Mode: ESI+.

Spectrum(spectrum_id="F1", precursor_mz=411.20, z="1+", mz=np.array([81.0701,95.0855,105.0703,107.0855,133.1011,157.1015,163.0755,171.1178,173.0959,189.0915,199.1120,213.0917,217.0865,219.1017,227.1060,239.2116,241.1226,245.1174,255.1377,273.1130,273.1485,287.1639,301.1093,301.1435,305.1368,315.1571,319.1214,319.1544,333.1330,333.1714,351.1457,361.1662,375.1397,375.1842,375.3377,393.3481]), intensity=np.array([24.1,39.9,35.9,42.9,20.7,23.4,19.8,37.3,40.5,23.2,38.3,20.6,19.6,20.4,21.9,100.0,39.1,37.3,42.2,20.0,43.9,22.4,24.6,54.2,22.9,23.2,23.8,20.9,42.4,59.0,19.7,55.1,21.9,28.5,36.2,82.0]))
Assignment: Small ions: 133.1011 C10H13+, 107.0855 C8H11+, 105.0703 C8H9+, 95.0855 C7H11+, 81.0701 C6H9+. tR 510 s.

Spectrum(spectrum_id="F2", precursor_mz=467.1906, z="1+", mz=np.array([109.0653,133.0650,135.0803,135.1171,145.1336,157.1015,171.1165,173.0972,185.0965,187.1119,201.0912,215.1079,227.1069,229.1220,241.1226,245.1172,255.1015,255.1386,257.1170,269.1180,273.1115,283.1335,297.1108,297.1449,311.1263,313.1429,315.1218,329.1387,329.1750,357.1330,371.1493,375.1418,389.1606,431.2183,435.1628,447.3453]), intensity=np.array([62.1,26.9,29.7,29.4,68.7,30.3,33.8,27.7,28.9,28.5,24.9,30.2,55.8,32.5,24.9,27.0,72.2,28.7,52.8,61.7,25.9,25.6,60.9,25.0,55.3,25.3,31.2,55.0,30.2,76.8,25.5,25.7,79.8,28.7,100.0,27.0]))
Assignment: Small ions: 171.1165 C13H15+, 145.1336 C7H17N2O+, 135.1171 C10H15+, 135.0803 C9H11O+, 109.0653 C7H9O+. tR 464 s.

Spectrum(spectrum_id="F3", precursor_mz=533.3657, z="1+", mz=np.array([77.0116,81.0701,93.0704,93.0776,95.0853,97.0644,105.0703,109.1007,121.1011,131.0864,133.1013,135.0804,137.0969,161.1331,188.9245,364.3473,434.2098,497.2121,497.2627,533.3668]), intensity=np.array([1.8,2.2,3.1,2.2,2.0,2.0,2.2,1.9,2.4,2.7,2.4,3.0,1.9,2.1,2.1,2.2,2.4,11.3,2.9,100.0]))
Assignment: Small ions: 161.1331 C12H17+, 135.0804 C9H11O+, 133.1013 C10H13+, 121.1011 C9H13+, 105.0703 C8H9+, 95.0853 C7H11+, 93.0704 C7H9+, 81.0701 C6H9+. tR 618 s.

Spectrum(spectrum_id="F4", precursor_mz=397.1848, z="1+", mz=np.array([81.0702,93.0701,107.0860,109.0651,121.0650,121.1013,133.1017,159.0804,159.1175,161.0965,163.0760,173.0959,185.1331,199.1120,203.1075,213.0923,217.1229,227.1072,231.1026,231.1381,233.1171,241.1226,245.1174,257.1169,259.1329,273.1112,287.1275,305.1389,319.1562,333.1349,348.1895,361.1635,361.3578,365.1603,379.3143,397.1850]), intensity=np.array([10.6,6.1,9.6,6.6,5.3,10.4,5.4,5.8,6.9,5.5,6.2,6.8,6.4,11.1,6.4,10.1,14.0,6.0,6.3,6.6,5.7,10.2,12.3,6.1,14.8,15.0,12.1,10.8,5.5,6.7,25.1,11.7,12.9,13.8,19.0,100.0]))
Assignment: Small ions: 159.1175 C12H15+, 133.1017 C10H13+, 121.1013 C9H13+, 121.0650 C8H9O+, 109.0651 C7H9O+, 107.0860 C8H11+, 93.0701 C7H9+, 81.0702 C6H9+. tR 514 s.

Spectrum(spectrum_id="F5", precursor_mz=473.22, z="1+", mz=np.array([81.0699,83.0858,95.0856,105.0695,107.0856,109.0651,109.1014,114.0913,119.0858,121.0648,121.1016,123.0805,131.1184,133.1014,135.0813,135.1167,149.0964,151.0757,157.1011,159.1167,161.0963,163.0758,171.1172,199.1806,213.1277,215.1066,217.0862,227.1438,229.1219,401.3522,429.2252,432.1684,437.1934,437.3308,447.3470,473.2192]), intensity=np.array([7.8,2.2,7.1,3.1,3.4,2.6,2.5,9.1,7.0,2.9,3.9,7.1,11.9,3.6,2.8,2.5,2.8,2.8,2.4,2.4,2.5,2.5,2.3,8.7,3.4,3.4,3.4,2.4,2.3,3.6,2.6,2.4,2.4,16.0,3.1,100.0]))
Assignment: Small ions: 171.1172 C13H15+, 159.1167 C12H15+, 151.0757 C9H11O2+, 149.0964 C10H13O+, 135.1167 C10H15+, 133.1014 C10H13+, 131.1184 C6H15N2O+, 123.0805 C8H11O+, 121.1016 C9H13+, 121.0648 C8H9O+, 119.0858 C9H11+, 114.0913 C6H12NO+, 109.1014 C8H13+, 109.0651 C7H9O+, 107.0856 C8H11+, 105.0695 C8H9+, 95.0856 C7H11+, 83.0858 C6H11+, 81.0699 C6H9+. tR 580 s.

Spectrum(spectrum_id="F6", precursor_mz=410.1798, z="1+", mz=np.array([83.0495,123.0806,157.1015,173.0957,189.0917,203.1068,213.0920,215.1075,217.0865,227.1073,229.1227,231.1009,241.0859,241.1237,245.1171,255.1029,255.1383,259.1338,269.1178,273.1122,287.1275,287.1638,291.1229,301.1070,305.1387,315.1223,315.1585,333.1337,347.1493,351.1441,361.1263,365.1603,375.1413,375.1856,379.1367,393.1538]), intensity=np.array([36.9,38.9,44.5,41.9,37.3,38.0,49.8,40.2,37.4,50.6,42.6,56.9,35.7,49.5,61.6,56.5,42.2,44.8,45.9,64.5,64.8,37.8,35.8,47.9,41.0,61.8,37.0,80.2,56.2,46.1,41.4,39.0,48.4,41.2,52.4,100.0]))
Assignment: Reads as calcium adduct ion (CaC14H35O9Na+). (p = 0.65). tR 378 s.

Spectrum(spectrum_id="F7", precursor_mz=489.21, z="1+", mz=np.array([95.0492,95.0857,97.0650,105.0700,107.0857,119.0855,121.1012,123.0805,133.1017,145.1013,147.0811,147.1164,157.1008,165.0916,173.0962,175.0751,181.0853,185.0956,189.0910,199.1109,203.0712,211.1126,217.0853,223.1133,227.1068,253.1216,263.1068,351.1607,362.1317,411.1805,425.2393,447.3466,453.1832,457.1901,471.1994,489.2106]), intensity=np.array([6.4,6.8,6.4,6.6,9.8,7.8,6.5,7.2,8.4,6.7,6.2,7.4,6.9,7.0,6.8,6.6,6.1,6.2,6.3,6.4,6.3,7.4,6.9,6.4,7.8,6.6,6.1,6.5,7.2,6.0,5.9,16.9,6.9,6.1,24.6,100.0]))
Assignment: Small ions: 165.0916 C10H13O2+, 147.1164 C11H15+, 145.1013 C11H13+, 133.1017 C10H13+, 123.0805 C8H11O+, 121.1012 C9H13+, 119.0855 C9H11+, 107.0857 C8H11+, 105.0700 C8H9+, 97.0650 C6H9O+, 95.0857 C7H11+, 95.0492 C6H7O+. tR 469 s.

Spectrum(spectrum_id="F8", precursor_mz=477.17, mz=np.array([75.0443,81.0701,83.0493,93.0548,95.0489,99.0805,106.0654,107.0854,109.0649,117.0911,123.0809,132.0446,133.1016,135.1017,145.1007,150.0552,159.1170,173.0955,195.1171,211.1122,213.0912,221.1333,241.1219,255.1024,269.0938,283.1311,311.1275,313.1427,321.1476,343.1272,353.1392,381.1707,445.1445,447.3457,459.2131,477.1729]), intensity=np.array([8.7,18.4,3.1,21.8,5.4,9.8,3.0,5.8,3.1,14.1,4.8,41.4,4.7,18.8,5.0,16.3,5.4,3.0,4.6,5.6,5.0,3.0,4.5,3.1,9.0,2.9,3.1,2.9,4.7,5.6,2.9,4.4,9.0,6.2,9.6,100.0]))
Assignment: Small ions: 159.1170 C12H15+, 145.1007 C11H13+, 135.1017 C6H15O3+, 133.1016 C10H13+, 123.0809 C8H11O+, 117.0911 C6H13O2+, 109.0649 C7H9O+, 107.0854 C8H11+, 106.0654 C7H8N+, 99.0805 C6H11O+, 95.0489 C6H7O+, 93.0548 C3H9O3+, 83.0493 C5H7O+, 81.0701 C6H9+, 75.0443 C3H7O2+. tR 397 s.

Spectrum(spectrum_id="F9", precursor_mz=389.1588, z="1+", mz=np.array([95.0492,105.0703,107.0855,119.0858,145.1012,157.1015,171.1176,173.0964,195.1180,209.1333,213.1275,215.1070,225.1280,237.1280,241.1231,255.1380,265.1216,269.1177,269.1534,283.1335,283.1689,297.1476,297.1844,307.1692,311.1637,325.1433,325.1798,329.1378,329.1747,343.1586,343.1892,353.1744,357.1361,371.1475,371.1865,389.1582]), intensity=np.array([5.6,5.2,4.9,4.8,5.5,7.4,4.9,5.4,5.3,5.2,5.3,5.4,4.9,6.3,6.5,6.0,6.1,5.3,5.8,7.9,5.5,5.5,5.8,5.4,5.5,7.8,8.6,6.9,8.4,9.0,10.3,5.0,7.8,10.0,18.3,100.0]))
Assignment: Small ions: 171.1176 C13H15+, 145.1012 C11H13+, 119.0858 C9H11+, 107.0855 C8H11+, 105.0703 C8H9+, 95.0492 C6H7O+. tR 407 s.

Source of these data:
Source given for the study: environmental samples
MS platform: Q Exactive
Run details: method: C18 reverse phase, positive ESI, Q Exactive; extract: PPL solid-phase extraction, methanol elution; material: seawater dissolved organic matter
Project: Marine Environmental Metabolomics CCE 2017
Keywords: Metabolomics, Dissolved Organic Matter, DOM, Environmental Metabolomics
